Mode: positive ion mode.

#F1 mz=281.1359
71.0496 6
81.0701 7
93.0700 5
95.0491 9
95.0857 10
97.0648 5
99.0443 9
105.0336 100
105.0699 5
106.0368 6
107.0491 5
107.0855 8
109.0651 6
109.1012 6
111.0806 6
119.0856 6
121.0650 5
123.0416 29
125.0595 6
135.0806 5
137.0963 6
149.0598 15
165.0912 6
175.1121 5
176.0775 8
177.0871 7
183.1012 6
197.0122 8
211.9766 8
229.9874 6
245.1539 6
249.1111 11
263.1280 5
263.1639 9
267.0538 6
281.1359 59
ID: Mass differences fit CH4O to 249.1111. Small ions: 119.0856 C9H11+, 109.1012 C8H13+, 109.0651 C7H9O+, 107.0855 C8H11+, 99.0443 C5H7O2+, 95.0857 C7H11+, 93.0700 C7H9+, 81.0701 C6H9+, 71.0496 C4H7O+. RT = 2.4 min

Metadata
Organism or sample type: Homo sapiens
Instrument: Q Exactive
Extract: ethanol-water (9:1)
Method: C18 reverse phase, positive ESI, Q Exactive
Material: oral cavity swab
Time: day 6
Tags: SEED, untargeted metabolomics, fecal
